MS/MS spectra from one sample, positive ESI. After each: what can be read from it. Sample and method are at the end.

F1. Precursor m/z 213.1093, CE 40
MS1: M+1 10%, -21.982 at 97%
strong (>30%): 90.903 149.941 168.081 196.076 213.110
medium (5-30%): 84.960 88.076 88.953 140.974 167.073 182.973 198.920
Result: Composition C9H18NaO4+; not identified further. Another ion of the same compound would help confirm this. Some main peaks are unassigned, so the spectrum may be mixed. Eluted at 556 s.

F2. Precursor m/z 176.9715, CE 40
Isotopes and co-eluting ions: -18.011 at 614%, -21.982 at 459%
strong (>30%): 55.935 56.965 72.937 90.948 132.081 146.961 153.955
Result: Reads as inorganic or metal-containing ion. Eluted at 556 s.

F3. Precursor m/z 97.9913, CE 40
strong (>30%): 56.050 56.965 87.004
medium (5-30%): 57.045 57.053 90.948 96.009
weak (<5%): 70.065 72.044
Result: No formula scored well. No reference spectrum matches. The spectrum may be mixed. Eluted at 558 s.

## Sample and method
Organism: Canis lupus familiaris
MS platform: Thermo Q Exactive Orbitrap
This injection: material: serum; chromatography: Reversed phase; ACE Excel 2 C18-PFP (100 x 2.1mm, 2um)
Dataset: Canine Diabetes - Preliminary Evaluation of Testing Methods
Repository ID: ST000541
